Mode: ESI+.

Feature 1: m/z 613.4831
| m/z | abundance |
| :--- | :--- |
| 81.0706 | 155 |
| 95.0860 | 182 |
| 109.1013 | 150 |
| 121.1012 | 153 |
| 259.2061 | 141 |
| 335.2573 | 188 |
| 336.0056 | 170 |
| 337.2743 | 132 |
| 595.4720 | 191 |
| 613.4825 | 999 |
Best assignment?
Mass differences fit H2O to 595.4720. Fragment formulas: 595.4720 C39H63O4+, 335.2573 C21H35O3+, 95.0860 C7H11+. Tentative composition C39H65O5+. Retention time: 379 s.

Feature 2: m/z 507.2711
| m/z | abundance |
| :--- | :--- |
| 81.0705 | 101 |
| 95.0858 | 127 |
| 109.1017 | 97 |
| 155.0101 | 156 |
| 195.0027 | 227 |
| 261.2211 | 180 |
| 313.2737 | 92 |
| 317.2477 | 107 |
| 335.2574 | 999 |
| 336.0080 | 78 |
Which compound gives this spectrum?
Peaks explained: 335.2574 C21H35O3+, 261.2211 C18H29O+, 155.0101 C3H8O5P+. Likely the lipid LPG 18:3 (C24H43O9P, [M+H]+). Confidence 0.78. Retention time: 385 s.

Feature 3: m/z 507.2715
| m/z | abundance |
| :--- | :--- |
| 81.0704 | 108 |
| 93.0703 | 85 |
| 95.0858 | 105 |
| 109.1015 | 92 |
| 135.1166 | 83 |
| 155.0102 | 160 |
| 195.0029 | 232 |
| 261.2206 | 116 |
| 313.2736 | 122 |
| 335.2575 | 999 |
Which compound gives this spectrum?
Likely the lipid LPG 18:3 (C24H43O9P, [M+H]+). Confidence 0.79. Retention time: 383 s.

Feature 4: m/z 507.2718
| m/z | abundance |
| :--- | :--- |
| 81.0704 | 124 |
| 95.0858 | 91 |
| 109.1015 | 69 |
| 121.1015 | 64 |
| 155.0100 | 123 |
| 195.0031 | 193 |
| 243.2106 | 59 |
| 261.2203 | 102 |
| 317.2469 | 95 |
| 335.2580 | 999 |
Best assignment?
Likely the lipid LPG 18:3 (C24H43O9P, [M+H]+). Confidence 0.79. Retention time: 378 s.

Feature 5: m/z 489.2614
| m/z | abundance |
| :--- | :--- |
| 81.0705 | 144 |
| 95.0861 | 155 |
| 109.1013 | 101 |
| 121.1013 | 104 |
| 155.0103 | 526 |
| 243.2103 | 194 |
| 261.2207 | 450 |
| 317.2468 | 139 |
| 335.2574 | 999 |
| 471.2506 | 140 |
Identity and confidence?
Mass differences fit H2O to 471.2506. Tentative composition C24H42O8P+. Class: Glycerophospholipids. Confidence 0.79. Retention time: 383 s.

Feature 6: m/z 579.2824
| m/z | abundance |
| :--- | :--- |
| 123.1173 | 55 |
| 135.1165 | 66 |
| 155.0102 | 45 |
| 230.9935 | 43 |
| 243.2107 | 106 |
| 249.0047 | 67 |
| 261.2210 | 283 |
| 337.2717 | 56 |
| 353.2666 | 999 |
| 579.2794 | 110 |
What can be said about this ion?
Likely the lipid SQMG 16:0 (C25H48O11S, [M+Na]+). A better scan would help confirm this. Confidence 0.71. Retention time: 380 s.

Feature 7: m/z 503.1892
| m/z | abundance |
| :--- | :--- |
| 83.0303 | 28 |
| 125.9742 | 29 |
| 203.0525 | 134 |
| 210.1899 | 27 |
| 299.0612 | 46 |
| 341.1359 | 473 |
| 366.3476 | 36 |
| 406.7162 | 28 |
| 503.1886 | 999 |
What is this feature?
Mass differences fit C6H10O5 to 341.1359. Tentative composition C24H32NaO10+. Confidence 0.84. Retention time: 382 s.
Structure candidates for C24H32O10 [M+Na]+, most likely first: 0.09 CC1CCCC(=O)CCCC=Cc2cc(OC3OC(CO)C(O)C(O)C3O)cc(O)c2C(=O)O1; 0.07 CC1CCCC(=O)CCCC=Cc2cc(O)cc(OC3OC(CO)C(O)C(O)C3O)c2C(=O)O1; 0.05 COc1cc(CCc2cc(OC)c(OC)c(OC3OC(CO)C(O)C(O)C3O)c2)cc(OC)c1; 0.79 none of these

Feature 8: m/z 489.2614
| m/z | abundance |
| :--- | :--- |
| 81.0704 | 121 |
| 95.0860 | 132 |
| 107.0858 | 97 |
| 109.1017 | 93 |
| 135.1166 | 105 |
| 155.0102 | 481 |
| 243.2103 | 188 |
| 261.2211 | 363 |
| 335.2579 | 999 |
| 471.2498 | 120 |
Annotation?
Mass differences fit H2O to 471.2498. Peaks explained: 335.2579 C21H35O3+, 155.0102 C3H8O5P+. Tentative composition C24H42O8P+. Class: Glycerophospholipids. Confidence 0.79. Retention time: 381 s.

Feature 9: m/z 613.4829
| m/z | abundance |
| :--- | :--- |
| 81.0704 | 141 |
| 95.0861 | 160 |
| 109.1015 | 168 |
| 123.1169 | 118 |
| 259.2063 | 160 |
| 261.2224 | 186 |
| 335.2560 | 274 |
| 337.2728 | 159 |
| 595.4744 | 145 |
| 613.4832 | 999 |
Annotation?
Mass differences fit H2O to 595.4744. Fragment formulas: 595.4744 C39H63O4+, 337.2728 C21H37O3+, 261.2224 C18H29O+, 259.2063 C18H27O+, 109.1015 C8H13+, 95.0861 C7H11+. Composition C39H65O5+; not identified further. Class: Glycerolipids. Confidence 1.00. Retention time: 382 s.

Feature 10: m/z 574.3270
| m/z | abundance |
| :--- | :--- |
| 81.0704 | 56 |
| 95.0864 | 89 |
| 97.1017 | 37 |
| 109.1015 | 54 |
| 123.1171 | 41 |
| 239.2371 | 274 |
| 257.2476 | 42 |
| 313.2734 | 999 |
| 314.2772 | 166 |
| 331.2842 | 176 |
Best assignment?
A weak lead: SQMG 16:0, C25H48O11S, [M+NH4]+. Confidence 0.58. Retention time: 384 s.

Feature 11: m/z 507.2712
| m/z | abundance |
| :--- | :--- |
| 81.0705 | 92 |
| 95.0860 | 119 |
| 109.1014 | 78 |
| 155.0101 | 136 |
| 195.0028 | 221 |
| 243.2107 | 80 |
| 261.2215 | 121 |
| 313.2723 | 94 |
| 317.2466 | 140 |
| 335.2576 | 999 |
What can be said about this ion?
Likely the lipid LPG 18:3 (C24H43O9P, [M+H]+). Confidence 0.86. Retention time: 382 s.

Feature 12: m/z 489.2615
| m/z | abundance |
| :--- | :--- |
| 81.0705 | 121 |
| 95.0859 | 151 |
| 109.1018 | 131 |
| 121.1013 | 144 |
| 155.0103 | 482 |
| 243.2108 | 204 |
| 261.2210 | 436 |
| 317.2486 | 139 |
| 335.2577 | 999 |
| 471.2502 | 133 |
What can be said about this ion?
Mass differences fit H2O to 471.2502. Tentative composition C24H42O8P+. Confidence 0.79. Retention time: 379 s.

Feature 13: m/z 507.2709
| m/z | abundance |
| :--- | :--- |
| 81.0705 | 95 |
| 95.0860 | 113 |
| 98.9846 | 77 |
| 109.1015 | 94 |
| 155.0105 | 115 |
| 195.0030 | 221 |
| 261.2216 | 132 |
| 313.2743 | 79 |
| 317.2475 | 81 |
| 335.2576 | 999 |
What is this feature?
Likely the lipid LPG 18:3 (C24H43O9P, [M+H]+). Confidence 0.79. Retention time: 381 s.

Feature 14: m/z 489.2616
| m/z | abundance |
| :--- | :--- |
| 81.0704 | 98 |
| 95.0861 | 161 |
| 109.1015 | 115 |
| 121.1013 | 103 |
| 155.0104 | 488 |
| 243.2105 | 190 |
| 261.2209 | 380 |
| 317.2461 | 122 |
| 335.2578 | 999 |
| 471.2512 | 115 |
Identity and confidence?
Mass differences fit H2O to 471.2512. Tentative composition C24H42O8P+. Class: Glycerophospholipids. Confidence 0.79. Retention time: 380 s.

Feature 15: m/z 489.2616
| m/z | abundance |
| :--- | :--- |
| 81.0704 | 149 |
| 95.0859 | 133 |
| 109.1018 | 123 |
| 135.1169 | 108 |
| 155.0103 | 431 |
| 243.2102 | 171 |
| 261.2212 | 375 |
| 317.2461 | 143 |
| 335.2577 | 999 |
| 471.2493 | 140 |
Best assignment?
Tentative composition C24H42O8P+. Class: Glycerophospholipids. Confidence 0.79. Retention time: 384 s.

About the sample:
Organism or sample type: Stokesia
Acquired on: Orbitrap Fusion
Study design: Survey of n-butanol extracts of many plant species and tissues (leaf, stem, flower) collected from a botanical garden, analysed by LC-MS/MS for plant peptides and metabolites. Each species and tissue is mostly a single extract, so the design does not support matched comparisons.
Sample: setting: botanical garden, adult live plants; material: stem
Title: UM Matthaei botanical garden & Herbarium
